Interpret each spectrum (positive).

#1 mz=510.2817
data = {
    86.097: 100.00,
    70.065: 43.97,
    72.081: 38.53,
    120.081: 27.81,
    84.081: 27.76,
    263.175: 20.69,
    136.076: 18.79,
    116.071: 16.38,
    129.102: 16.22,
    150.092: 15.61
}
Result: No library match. Formula: undetermined. By mass alone: 116.071 C5H10NO2+, 86.097 C5H12N+, 84.081 C5H10N+, 72.081 C4H10N+, 70.065 C4H8N+. Often a marker: 84.081 (lysine or pipecolate immonium), 70.065 (proline immonium); isomers are possible. RT 157 s.

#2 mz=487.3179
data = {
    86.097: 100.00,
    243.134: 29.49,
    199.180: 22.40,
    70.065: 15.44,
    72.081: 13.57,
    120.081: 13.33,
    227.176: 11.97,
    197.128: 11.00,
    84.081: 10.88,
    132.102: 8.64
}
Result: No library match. Tentative formulas, best first: C28H43N2O5+, score 0.14. By mass alone: 86.097 C5H12N+, 84.081 C5H10N+, 72.081 C4H10N+, 70.065 C4H8N+. Often a marker: 86.097 (leucine or isoleucine immonium), 70.065 (proline immonium); isomers are possible. RT 162 s.

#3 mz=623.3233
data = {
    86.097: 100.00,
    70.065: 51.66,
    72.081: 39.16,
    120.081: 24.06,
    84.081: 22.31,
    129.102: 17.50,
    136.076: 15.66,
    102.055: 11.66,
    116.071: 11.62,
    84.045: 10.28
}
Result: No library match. Formula: undetermined. By mass alone: 116.071 C5H10NO2+, 102.055 C4H8NO2+, 86.097 C5H12N+, 84.081 C5H10N+, 84.045 C4H6NO+, 72.081 C4H10N+, 70.065 C4H8N+. Often a marker: 86.097 (leucine or isoleucine immonium), 84.081 (lysine or pipecolate immonium), 70.065 (proline immonium); isomers are possible. RT 155 s.

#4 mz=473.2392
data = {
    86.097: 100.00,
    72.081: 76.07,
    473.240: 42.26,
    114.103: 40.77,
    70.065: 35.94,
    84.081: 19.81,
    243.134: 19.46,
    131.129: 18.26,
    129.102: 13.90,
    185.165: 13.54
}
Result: Likely formula C24H32N4O6 ([M+H]+, ion C24H33N4O6+). This scan alone may not settle the call. RT 154 s.
Peak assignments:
  70.065 C4H8N+
  72.081 C4H10N+
  84.081 C5H10N+
  86.097 C5H12N+
  114.103 C5H12N3+
  131.129 C5H15N4+
  185.165 C10H21N2O+
  243.134 C11H19N2O4+
  473.240 precursor

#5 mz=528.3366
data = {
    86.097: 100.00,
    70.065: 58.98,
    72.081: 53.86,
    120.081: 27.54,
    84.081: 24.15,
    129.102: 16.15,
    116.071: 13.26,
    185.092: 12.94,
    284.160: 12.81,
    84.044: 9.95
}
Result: Likely formula C25H45N5O7 ([M+H]+, ion C25H46N5O7+). RT 156 s.
Peak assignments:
  70.065 C4H8N+
  72.081 C4H10N+
  84.044 C4H6NO+
  84.081 C5H10N+
  86.097 C5H12N+
  116.071 C5H10NO2+
  185.092 C8H13N2O3+
  284.160 C13H22N3O4+

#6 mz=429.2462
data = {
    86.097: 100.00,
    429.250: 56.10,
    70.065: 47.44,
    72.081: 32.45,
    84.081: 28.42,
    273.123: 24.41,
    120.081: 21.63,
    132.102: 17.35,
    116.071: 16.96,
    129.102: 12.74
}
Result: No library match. Formula: undetermined. By mass alone: 116.071 C5H10NO2+, 86.097 C5H12N+, 84.081 C5H10N+, 72.081 C4H10N+, 70.065 C4H8N+. Often a marker: 86.097 (leucine or isoleucine immonium), 84.081 (lysine or pipecolate immonium), 70.065 (proline immonium); isomers are possible. RT 155 s.

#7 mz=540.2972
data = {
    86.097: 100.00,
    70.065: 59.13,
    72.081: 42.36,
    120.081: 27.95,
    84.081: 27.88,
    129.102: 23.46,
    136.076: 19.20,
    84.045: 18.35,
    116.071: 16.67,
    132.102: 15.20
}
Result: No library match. Formula: undetermined. By mass alone: 116.071 C5H10NO2+, 86.097 C5H12N+, 84.081 C5H10N+, 84.045 C4H6NO+, 72.081 C4H10N+, 70.065 C4H8N+. Often a marker: 86.097 (leucine or isoleucine immonium), 84.081 (lysine or pipecolate immonium), 84.045 (glutamate or glutamine fragment); isomers are possible. RT 156 s.

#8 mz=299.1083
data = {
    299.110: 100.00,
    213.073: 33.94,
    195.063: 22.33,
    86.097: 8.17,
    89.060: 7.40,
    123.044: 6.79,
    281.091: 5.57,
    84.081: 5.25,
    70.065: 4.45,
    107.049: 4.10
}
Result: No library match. Formula: undetermined. By mass alone: 89.060 C4H9O2+, 86.097 C5H12N+, 84.081 C5H10N+, 70.065 C4H8N+. Often a marker: 89.060 (polyethylene glycol unit), 86.097 (leucine or isoleucine immonium), 84.081 (lysine or pipecolate immonium); isomers are possible. RT 157 s.

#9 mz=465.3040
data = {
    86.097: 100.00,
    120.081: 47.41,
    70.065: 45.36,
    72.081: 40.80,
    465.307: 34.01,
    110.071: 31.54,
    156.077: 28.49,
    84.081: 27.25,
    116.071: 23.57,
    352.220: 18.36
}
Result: Likely formula C22H42N4O5 ([M+Na]+, ion C22H42N4NaO5+). Another ion of the same compound would help confirm this. RT 162 s.
Peak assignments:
  70.065 C4H8N+
  72.081 C4H10N+
  84.081 C5H10N+
  86.097 C5H12N+
  110.071 C5H8N3+
  116.071 C5H10NO2+
  156.077 C6H10N3O2+
  352.220 C16H31N3NaO4+
  465.307 precursor

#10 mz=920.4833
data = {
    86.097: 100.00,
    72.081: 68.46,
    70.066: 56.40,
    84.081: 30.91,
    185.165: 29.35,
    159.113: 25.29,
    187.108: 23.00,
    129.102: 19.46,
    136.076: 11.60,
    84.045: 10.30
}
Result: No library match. Formula: undetermined. By mass alone: 86.097 C5H12N+, 84.081 C5H10N+, 84.045 C4H6NO+, 72.081 C4H10N+, 70.066 C4H8N+. Often a marker: 86.097 (leucine or isoleucine immonium), 84.081 (lysine or pipecolate immonium), 70.066 (proline immonium); isomers are possible. RT 159 s.

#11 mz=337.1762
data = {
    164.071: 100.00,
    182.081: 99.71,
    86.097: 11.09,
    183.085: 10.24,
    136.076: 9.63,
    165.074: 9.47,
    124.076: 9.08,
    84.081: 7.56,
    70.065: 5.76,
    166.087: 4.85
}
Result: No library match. Tentative formulas, best first: C17H25N2O5+, score 0.23. By mass alone: 86.097 C5H12N+, 84.081 C5H10N+, 70.065 C4H8N+. RT 161 s.

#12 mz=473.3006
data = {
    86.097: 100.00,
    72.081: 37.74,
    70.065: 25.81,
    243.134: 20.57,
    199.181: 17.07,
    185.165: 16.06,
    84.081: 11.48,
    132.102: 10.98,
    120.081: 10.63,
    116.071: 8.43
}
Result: Likely formula C22H40N4O7 ([M+H]+, ion C22H41N4O7+). RT 158 s.
Peak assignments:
  70.065 C4H8N+
  72.081 C4H10N+
  84.081 C5H10N+
  86.097 C5H12N+
  116.071 C5H10NO2+
  132.102 C6H14NO2+
  185.165 C10H21N2O+
  199.181 C11H23N2O+
  243.134 C11H19N2O4+

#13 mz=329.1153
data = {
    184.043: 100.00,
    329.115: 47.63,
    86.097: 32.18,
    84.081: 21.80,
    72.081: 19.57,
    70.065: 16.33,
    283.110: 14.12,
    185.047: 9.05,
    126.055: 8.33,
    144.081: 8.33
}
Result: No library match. Tentative formulas, best first: C14H21N2O5S+, score 0.44. Neutral losses: CH2O2 to 283.110. By mass alone: 144.081 C10H10N+, 86.097 C5H12N+, 84.081 C5H10N+, 72.081 C4H10N+, 70.065 C4H8N+. Often a marker: 86.097 (leucine or isoleucine immonium), 84.081 (lysine or pipecolate immonium), 70.065 (proline immonium); isomers are possible. RT 155 s.

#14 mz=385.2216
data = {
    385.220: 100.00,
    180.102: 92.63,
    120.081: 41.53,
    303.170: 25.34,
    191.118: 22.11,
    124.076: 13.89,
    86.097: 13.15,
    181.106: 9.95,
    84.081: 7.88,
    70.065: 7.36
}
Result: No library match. Formula: undetermined. By mass alone: 86.097 C5H12N+, 84.081 C5H10N+, 70.065 C4H8N+. RT 160 s.

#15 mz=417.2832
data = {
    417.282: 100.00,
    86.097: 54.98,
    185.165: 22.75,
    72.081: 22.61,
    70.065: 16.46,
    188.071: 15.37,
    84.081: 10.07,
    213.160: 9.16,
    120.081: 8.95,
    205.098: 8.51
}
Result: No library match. Formula: undetermined. By mass alone: 86.097 C5H12N+, 84.081 C5H10N+, 72.081 C4H10N+, 70.065 C4H8N+. Often a marker: 86.097 (leucine or isoleucine immonium), 84.081 (lysine or pipecolate immonium), 70.065 (proline immonium); isomers are possible. RT 160 s.

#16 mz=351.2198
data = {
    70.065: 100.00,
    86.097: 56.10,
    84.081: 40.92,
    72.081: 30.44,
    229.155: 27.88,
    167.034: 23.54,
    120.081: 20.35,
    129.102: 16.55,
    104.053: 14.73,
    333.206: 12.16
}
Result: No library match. Tentative formulas, best first: C21H27N4O+, score 0.08. By mass alone: 86.097 C5H12N+, 84.081 C5H10N+, 72.081 C4H10N+, 70.065 C4H8N+. Often a marker: 86.097 (leucine or isoleucine immonium), 84.081 (lysine or pipecolate immonium), 70.065 (proline immonium); isomers are possible. RT 163 s.

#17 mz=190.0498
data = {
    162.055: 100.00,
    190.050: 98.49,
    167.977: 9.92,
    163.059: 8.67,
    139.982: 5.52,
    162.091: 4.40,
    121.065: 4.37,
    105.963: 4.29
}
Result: [M+H]+ of C10H7NO3; best candidate, uncertain: Kynurenic acid, O=C(O)c1cc(=O)c2ccccc2[nH]1. RT 159 s.
Structure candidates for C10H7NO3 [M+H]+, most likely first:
  Kynurenic acid, O=C(O)c1cc(=O)c2ccccc2[nH]1: 0.54
  8-hydroxy-2-quinolinecarboxylic acid, O=C(O)c1ccc2cccc(O)c2n1: 0.05
  none of these: 0.41
Peak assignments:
  162.055 C9H8NO2+
  190.050 precursor

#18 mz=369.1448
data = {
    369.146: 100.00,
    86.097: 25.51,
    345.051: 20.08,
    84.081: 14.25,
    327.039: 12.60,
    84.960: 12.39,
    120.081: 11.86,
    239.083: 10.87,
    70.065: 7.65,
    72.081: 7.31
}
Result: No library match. Formula: undetermined. By mass alone: 86.097 C5H12N+, 84.081 C5H10N+, 72.081 C4H10N+, 70.065 C4H8N+. Often a marker: 86.097 (leucine or isoleucine immonium), 84.081 (lysine or pipecolate immonium), 70.065 (proline immonium); isomers are possible. RT 162 s.

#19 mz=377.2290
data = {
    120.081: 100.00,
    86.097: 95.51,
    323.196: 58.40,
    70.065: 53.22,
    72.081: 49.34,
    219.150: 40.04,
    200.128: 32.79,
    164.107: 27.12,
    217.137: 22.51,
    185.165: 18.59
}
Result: Ion formula probably C17H33N2O7+. The call may need more than this one scan. RT 155 s.
Peak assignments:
  70.065 C4H8N+
  72.081 C4H10N+
  86.097 C5H12N+
  164.107 C10H14NO+
  185.165 C10H21N2O+
  200.128 C10H18NO3+
  323.196 C17H27N2O4+

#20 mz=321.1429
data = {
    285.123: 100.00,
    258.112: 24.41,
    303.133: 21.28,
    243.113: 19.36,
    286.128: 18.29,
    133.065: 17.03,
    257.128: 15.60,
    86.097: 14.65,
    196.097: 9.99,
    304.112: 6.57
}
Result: Ion formula probably C16H21N2O5+. RT 163 s.
Peak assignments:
  86.097 C5H12N+
  133.065 C9H9O+
  196.097 C10H14NO3+
  243.113 C14H15N2O2+
  257.128 C15H17N2O2+
  258.112 C15H16NO3+
  285.123 C16H17N2O3+
  303.133 C16H19N2O4+

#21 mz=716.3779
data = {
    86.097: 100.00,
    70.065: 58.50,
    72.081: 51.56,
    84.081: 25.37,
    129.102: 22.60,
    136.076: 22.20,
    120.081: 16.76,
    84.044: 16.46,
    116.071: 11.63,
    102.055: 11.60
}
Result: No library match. Formula: undetermined. By mass alone: 116.071 C5H10NO2+, 102.055 C4H8NO2+, 86.097 C5H12N+, 84.081 C5H10N+, 84.044 C4H6NO+, 72.081 C4H10N+, 70.065 C4H8N+. Often a marker: 86.097 (leucine or isoleucine immonium), 84.081 (lysine or pipecolate immonium), 84.044 (glutamate or glutamine fragment); isomers are possible. RT 155 s.

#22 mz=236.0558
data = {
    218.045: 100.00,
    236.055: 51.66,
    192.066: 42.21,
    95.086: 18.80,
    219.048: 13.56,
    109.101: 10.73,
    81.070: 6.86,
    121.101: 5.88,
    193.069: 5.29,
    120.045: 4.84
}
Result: Likely formula C11H9NO5 ([M+H]+, ion C11H10NO5+). RT 158 s.
Peak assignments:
  120.045 C7H6NO+
  192.066 C10H10NO3+
  218.045 C11H8NO4+
  236.055 precursor

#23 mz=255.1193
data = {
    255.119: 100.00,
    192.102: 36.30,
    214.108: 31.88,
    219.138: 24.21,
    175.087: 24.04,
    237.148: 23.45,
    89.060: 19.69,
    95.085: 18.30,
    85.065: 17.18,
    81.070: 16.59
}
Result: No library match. Formula: undetermined. By mass alone: 95.085 C7H11+, 89.060 C4H9O2+, 81.070 C6H9+. Often a marker: 89.060 (polyethylene glycol unit); isomers are possible. RT 162 s.

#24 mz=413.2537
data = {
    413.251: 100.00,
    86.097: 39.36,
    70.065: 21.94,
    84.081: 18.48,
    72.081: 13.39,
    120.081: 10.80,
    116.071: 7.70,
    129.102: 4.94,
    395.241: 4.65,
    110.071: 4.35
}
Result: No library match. Tentative formulas, best first: C23H33N4O3+, score 0.23. By mass alone: 116.071 C5H10NO2+, 86.097 C5H12N+, 84.081 C5H10N+, 72.081 C4H10N+, 70.065 C4H8N+. Often a marker: 86.097 (leucine or isoleucine immonium), 84.081 (lysine or pipecolate immonium), 70.065 (proline immonium); isomers are possible. RT 154 s.

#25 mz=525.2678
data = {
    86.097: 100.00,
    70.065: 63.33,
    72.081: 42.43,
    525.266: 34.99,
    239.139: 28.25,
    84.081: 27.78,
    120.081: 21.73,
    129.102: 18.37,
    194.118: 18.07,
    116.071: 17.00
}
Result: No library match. Formula: undetermined. By mass alone: 116.071 C5H10NO2+, 86.097 C5H12N+, 84.081 C5H10N+, 72.081 C4H10N+, 70.065 C4H8N+. Often a marker: 86.097 (leucine or isoleucine immonium), 84.081 (lysine or pipecolate immonium), 70.065 (proline immonium); isomers are possible. RT 157 s.

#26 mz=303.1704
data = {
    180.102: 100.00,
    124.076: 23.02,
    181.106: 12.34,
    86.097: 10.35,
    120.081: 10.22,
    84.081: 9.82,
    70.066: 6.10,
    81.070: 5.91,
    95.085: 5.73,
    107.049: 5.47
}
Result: Ion formula probably C17H23N2O3+. RT 157 s.
Peak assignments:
  70.066 C4H8N+
  81.070 C6H9+
  84.081 C5H10N+
  86.097 C5H12N+
  95.085 C7H11+
  107.049 C7H7O+
  124.076 C7H10NO+
  180.102 C10H14NO2+

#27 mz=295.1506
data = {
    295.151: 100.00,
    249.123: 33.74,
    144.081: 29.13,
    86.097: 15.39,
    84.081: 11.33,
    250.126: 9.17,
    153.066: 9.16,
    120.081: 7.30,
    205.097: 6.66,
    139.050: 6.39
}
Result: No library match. Formula: undetermined. By mass alone: 144.081 C10H10N+, 86.097 C5H12N+, 84.081 C5H10N+. Often a marker: 86.097 (leucine or isoleucine immonium), 84.081 (lysine or pipecolate immonium); isomers are possible. RT 163 s.

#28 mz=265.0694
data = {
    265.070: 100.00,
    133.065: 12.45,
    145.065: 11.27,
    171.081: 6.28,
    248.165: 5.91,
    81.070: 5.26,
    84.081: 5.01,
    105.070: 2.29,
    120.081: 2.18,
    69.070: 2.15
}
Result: Composition C12H10N4NaO2+; not identified further. Another ion of the same compound would help confirm this. RT 163 s.

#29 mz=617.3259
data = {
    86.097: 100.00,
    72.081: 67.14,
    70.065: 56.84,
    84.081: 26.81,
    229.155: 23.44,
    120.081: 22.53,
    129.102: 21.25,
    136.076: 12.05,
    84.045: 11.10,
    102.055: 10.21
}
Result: Ion formula probably C28H46N6NaO8+. Another ion of the same compound would help confirm this. RT 160 s.
Peak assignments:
  70.065 C4H8N+
  72.081 C4H10N+
  84.045 C4H6NO+
  84.081 C5H10N+
  86.097 C5H12N+
  102.055 C4H8NO2+
  136.076 C8H10NO+

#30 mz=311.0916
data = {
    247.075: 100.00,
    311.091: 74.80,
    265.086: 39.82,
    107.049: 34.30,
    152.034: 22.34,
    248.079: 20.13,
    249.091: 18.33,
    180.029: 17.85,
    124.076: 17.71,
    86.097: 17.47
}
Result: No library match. Formula: undetermined. Neutral losses: CH2O2 to 265.086, CH2O2 + H2O to 247.075. By mass alone: 86.097 C5H12N+. Often a marker: 86.097 (leucine or isoleucine immonium); isomers are possible. RT 162 s.

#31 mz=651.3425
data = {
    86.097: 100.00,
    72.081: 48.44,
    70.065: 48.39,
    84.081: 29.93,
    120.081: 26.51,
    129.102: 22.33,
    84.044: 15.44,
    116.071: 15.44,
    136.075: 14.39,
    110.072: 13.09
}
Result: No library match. Formula: undetermined. By mass alone: 116.071 C5H10NO2+, 86.097 C5H12N+, 84.081 C5H10N+, 84.044 C4H6NO+, 72.081 C4H10N+, 70.065 C4H8N+. Often a marker: 86.097 (leucine or isoleucine immonium), 84.081 (lysine or pipecolate immonium), 84.044 (glutamate or glutamine fragment); isomers are possible. RT 163 s.

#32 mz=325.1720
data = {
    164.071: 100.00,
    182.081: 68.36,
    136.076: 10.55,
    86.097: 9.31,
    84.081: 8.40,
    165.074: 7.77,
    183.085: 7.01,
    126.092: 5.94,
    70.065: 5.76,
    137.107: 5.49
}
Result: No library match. Formula: undetermined. By mass alone: 137.107 C8H13N2+, 86.097 C5H12N+, 84.081 C5H10N+, 70.065 C4H8N+. RT 158 s.

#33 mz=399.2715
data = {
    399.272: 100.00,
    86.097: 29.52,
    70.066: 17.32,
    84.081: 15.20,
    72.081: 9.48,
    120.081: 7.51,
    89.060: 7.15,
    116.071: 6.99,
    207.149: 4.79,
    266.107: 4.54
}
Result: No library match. Formula: undetermined. By mass alone: 116.071 C5H10NO2+, 89.060 C4H9O2+, 86.097 C5H12N+, 84.081 C5H10N+, 72.081 C4H10N+, 70.066 C4H8N+. Often a marker: 89.060 (polyethylene glycol unit), 86.097 (leucine or isoleucine immonium), 84.081 (lysine or pipecolate immonium); isomers are possible. RT 161 s.

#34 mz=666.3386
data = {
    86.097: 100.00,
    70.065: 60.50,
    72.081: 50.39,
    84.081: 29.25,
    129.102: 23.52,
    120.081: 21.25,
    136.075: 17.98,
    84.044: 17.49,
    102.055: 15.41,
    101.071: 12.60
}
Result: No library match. Formula: undetermined. By mass alone: 102.055 C4H8NO2+, 101.071 C4H9N2O+, 86.097 C5H12N+, 84.081 C5H10N+, 84.044 C4H6NO+, 72.081 C4H10N+, 70.065 C4H8N+. Often a marker: 86.097 (leucine or isoleucine immonium), 84.081 (lysine or pipecolate immonium), 84.044 (glutamate or glutamine fragment); isomers are possible. RT 157 s.

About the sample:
Sample origin: Mus musculus
MS platform: QExactive
Sample: strain: DBA/2J; time: 1 week; material: feces
Data set: Mouse Paroxetine administration
